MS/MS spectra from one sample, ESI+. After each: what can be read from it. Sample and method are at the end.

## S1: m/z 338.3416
LARGE (above 15% of base peak): [55.055 [C4H7+], 57.070 [C4H9+], 69.071, 70.064 [C4H8N+], 74.060 [C3H8NO+], 83.085 [C6H11+], 296.331 [C20H42N+ (C2H2O lost)], 338.342 [C22H44NO+ precursor]]
SMALL (below 15%): [75.064, 95.087, 162.083, 207.839, 215.114, 218.128, 238.027, 246.813, 258.154, 282.183, 282.861, 294.319, 297.337, 323.181]
What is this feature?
Tentative composition C22H44NO+. RT 398 s.

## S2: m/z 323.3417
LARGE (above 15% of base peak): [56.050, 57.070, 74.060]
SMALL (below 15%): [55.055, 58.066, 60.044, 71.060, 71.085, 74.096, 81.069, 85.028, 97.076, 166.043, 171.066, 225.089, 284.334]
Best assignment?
By mass alone: 74.060 C3H8NO+, 71.085 C5H11+, 57.070 C4H9+, 56.050 C3H6N+, 55.055 C4H7+. No confident formula. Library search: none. RT 445 s.

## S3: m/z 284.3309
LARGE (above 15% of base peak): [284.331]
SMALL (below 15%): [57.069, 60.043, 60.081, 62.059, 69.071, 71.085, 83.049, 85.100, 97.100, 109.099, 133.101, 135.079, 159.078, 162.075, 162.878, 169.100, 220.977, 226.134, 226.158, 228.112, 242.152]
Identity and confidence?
Tentative composition C19H42N+. RT 462 s.

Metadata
MS platform: 6545 Q-TOF LC/MS
Run type: blank
Method: Agilent 6545 Q-TOF LC/MS
Dataset: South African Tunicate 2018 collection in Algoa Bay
